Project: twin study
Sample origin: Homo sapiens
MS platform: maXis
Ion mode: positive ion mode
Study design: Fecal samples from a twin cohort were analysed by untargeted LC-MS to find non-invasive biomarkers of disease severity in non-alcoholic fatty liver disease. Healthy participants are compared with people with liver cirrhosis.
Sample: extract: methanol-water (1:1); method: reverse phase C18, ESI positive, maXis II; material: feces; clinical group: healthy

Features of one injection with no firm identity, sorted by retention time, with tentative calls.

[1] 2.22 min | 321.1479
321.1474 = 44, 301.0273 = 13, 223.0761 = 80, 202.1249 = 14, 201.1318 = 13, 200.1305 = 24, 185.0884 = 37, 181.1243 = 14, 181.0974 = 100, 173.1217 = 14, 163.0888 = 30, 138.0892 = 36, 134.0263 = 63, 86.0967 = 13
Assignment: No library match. No confident formula. Fragments with one fitting formula: 86.0967 C5H12N+.

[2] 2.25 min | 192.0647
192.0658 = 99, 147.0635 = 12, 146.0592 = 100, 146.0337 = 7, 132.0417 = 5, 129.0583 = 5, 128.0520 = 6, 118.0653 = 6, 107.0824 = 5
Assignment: Likely (2-oxo-2,3-dihydro-1H-indol-3-yl)acetic acid, O=C(O)CC1C(O)=Nc2ccccc21 (C10H9NO3, [M+H]+). Class: Indoles and derivatives. A better scan would help confirm this.
Peaks: 192.0658 = C10H10NO3+ (precursor) | 146.0592 = C9H8NO+ (loss of CH2O2) | 118.0653 = C8H8N+ (loss of C2H2O3)
Candidates for C10H9NO3 [M+H]+, with the chance of each: 82% (2-oxo-2,3-dihydro-1H-indol-3-yl)acetic acid, O=C(O)CC1C(O)=Nc2ccccc21 | 18% none of these

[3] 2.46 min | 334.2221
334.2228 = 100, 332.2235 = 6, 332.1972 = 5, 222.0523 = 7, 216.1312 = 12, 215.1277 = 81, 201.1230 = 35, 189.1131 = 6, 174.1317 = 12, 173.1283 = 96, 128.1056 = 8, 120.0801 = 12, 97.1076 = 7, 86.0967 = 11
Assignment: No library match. No confident formula. Fragments with one fitting formula: 120.0801 C8H10N+, 86.0967 C5H12N+.

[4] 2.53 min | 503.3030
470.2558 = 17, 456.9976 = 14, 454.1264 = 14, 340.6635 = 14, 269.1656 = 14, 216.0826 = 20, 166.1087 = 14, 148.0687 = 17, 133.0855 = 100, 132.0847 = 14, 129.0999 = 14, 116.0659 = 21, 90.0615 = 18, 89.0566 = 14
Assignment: Composition C22H47O12+; not identified further. A better scan would help confirm this. Much of the strong signal is not assigned to this ion.

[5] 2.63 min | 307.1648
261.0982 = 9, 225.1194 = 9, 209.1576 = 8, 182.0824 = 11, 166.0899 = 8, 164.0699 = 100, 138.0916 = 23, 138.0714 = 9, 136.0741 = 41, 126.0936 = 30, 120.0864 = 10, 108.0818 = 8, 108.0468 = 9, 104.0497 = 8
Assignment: Best ion formula, uncertain: C16H23N2O4+.
Peaks: 164.0699 = C9H10NO2+ (loss of C7H13NO2) | 138.0916 = C8H12NO+ (loss of C8H11NO3) | 104.0497 = C7H6N+

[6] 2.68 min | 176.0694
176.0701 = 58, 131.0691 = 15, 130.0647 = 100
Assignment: [M+H]+ of C10H9NO2; best candidate, uncertain: Indole-3-acetic acid, O=C(O)Cc1c[nH]c2ccccc12. A better scan would help confirm this.
Peaks: 176.0701 = C10H10NO2+ (precursor) | 130.0647 = C9H8N+ (loss of CH2O2)
Candidates for C10H9NO2 [M+H]+, with the chance of each: 65% Indole-3-acetic acid, O=C(O)Cc1c[nH]c2ccccc12 | 35% none of these

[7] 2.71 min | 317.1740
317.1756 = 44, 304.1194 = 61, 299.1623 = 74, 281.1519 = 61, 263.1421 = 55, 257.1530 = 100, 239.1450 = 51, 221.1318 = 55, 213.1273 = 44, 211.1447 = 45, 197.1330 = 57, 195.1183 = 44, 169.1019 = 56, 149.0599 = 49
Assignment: Composition C19H25O4+; not identified further.

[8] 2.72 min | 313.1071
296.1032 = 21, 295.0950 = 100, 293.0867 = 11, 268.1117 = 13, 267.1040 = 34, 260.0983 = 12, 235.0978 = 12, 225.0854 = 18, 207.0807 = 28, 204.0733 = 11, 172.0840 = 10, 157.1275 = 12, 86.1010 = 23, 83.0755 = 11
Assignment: Likely formula C18H16O5 ([M+H]+, ion C18H17O5+).

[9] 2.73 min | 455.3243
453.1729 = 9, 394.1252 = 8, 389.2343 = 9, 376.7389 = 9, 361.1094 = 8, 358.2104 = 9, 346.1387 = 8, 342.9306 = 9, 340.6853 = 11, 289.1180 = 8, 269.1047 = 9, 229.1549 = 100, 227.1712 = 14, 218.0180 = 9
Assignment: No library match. No confident formula.

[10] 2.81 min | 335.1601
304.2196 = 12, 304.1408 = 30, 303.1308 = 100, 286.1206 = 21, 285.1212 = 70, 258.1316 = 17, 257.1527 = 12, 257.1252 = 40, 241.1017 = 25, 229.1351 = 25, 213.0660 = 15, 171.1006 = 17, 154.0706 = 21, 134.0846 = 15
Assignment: Likely formula C17H22N2O5 ([M+H]+, ion C17H23N2O5+). A better scan would help confirm this.
Peaks: 304.1408 = C16H20N2O4+• | 303.1308 = C16H19N2O4+ (loss of CH4O) | 285.1212 = C16H17N2O3+ (loss of CH6O2) | 258.1316 = C12H20NO5+ (loss of C5H3N) | 257.1252 = C12H19NO5+• | 171.1006 = C9H15O3+ (loss of C8H8N2O2) | 154.0706 = C4H12NO5+ (loss of C13H11N)

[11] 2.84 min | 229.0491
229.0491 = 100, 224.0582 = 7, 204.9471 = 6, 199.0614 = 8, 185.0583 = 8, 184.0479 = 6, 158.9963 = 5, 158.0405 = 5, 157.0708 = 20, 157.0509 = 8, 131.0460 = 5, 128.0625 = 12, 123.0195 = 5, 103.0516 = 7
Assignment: Best ion formula, uncertain: C13H9O4+.

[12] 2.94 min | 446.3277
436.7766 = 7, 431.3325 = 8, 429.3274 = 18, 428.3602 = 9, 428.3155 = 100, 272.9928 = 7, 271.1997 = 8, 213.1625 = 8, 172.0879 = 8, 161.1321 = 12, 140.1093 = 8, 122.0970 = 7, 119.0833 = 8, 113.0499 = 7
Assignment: Best ion formula, uncertain: C27H44NO4+.
Peaks: 428.3155 = C27H42NO3+ (loss of H2O) | 213.1625 = C16H21+ | 161.1321 = C12H17+ | 122.0970 = C8H12N+

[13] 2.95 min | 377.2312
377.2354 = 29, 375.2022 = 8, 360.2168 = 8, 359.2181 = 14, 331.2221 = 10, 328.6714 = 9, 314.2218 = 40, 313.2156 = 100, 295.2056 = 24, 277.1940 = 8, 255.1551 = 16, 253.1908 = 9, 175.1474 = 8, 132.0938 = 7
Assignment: Likely formula C22H32O5 ([M+H]+, ion C22H33O5+).
Peaks: 377.2354 = C22H33O5+ (precursor) | 359.2181 = C22H31O4+ (loss of H2O) | 313.2156 = C21H29O2+ (loss of CH2O2 + H2O) | 295.2056 = C21H27O+ (loss of CH6O4) | 277.1940 = C21H25+ (loss of CH8O5) | 175.1474 = C13H19+

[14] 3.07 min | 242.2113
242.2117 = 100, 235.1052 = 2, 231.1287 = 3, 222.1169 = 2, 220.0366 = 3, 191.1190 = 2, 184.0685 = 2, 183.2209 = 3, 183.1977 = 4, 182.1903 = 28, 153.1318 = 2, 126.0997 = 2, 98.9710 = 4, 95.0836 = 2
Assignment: Likely formula C14H27NO2 ([M+H]+, ion C14H28NO2+).
Peaks: 242.2117 = C14H28NO2+ (precursor) | 182.1903 = C12H24N+ (loss of C2H4O2)

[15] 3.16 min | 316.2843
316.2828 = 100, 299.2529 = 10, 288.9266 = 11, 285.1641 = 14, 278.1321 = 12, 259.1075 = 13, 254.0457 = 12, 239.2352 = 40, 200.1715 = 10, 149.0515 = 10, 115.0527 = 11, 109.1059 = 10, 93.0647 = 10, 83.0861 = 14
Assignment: Composition C18H38NO3+; not identified further.

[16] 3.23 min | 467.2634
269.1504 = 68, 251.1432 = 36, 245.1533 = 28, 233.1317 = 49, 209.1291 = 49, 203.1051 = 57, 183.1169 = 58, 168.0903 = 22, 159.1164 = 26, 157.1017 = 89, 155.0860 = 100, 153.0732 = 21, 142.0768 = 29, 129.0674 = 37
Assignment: Likely formula C25H38O8 ([M+H]+, ion C25H39O8+).
Peaks: 251.1432 = C18H19O+ | 245.1533 = C16H21O2+ | 233.1317 = C18H17+ | 203.1051 = C13H15O2+ | 183.1169 = C14H15+ | 159.1164 = C12H15+ | 157.1017 = C12H13+ | 155.0860 = C12H11+ | 142.0768 = C11H10+•
Candidates for C25H38O8 [M+H]+, with the chance of each: 18% COCC(C)(COC)C(=O)OC1CC(O)C=C2C=CC(C)C(CCC3CC(O)CC(=O)O3)C21 | 6% CCC(C)(C)C(=O)OC1CC(C(=O)O)C=C2C=CC(C)C(CCC(O)CC(O)CC(=O)O)C21 | 5% CCC(C)C(=O)OC1CC(O)C=C2C=CC(C)C(CCC(O)CC(CC(=O)O)OC(C)=O)C21 (in silico) | 71% none of these

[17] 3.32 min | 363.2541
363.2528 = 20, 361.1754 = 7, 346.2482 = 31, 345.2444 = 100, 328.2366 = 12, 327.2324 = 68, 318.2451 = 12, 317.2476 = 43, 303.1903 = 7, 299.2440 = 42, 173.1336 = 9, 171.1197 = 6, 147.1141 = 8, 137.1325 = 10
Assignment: Composition C22H35O4+; not identified further.

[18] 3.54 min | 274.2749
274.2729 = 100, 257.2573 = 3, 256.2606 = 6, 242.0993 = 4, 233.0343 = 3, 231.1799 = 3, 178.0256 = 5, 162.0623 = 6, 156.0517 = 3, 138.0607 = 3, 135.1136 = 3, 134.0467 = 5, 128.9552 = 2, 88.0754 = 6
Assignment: Best ion formula, uncertain: C16H36NO2+.

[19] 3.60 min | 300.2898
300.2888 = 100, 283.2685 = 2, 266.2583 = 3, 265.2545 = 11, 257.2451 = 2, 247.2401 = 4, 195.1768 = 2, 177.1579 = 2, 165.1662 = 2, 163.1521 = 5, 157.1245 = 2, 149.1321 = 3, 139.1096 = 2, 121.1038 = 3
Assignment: Composition C18H38NO2+; not identified further.

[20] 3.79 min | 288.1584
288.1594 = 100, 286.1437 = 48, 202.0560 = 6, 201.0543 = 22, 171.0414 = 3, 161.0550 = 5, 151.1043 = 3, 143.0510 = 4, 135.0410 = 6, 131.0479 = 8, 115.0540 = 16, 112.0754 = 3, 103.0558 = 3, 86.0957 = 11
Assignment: Likely formula C17H21NO3 ([M+H]+, ion C17H22NO3+).

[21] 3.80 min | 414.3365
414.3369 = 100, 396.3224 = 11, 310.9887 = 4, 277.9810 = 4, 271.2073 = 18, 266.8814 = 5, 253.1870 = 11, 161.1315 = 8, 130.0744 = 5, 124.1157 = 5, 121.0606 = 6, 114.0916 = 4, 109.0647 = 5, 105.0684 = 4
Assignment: Composition C27H44NO2+; not identified further.

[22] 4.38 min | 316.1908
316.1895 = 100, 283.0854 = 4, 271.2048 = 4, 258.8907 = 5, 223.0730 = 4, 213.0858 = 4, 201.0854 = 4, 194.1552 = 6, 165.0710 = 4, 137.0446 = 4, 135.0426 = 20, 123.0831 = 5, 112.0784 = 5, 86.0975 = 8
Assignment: Tentatively piperettine, O=C(CCCCC=Cc1ccc2c(c1)OCO2)N1CCCCC1 or a related isomer (C19H25NO3, [M+H]+).

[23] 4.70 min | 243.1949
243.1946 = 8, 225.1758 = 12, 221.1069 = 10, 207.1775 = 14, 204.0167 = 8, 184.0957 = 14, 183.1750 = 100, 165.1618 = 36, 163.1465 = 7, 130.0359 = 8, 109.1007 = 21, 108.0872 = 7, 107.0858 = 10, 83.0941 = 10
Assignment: Likely formula C14H26O3 ([M+H]+, ion C14H27O3+).

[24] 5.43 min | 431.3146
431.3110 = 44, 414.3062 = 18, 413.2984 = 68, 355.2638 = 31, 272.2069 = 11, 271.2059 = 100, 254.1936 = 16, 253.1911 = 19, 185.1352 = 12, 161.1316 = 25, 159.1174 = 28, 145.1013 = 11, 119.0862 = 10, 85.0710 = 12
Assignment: Composition C27H43O4+; not identified further. A better scan would help confirm this.

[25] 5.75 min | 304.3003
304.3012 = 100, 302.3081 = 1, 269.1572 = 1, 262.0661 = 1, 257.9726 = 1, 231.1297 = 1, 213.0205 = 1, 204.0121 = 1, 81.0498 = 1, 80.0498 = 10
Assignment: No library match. Formula candidates: C21H38N+ (score 0.29, explains 29%). Fragments with one fitting formula: 80.0498 C5H6N+.

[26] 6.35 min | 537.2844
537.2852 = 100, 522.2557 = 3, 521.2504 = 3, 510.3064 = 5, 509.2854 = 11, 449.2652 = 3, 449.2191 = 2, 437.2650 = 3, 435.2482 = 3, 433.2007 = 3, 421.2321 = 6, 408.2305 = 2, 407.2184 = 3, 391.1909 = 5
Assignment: Best ion formula, uncertain: C33H37N4O3+. A better scan would help confirm this.
Peaks: 537.2852 = C33H37N4O3+ (precursor) | 521.2504 = C32H33N4O3+ (loss of CH4) | 449.2191 = C30H29N2O2+ (loss of C3H8N2O) | 435.2482 = C26H33N3O3+• | 433.2007 = C28H25N4O+ (loss of C5H12O2) | 421.2321 = C25H31N3O3+• | 408.2305 = C29H30NO+ (loss of C4H7N3O2) | 407.2184 = C24H29N3O3+• | 391.1909 = C26H23N4+ (loss of C7H14O3)

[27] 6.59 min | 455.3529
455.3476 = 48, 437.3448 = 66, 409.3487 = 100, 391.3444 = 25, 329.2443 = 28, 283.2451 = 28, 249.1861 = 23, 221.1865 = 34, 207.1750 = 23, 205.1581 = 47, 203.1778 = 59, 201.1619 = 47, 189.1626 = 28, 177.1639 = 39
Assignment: Composition C30H47O3+; not identified further.

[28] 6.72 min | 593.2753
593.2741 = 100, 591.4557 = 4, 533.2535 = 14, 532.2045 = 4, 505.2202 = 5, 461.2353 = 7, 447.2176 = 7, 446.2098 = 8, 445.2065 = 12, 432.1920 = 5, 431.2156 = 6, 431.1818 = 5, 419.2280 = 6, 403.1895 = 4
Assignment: Best ion formula, uncertain: C35H37N4O5+. Class: Tetrapyrroles and derivatives.
Peaks: 593.2741 = C35H37N4O5+ (precursor) | 533.2535 = C33H33N4O3+ (loss of C2H4O2) | 505.2202 = C31H29N4O3+ (loss of C4H8O2) | 461.2353 = C32H31NO2+• | 447.2176 = C29H27N4O+ (loss of C6H10O4) | 446.2098 = C31H28NO2+ (loss of C4H9N3O3) | 431.1818 = C27H27O5+ (loss of C8H10N4)

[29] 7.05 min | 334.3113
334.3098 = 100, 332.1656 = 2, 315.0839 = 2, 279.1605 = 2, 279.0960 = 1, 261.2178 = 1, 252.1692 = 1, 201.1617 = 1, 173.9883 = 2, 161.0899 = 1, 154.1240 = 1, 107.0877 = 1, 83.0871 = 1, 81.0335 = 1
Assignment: Best ion formula, uncertain: C22H40NO+. A better scan would help confirm this.
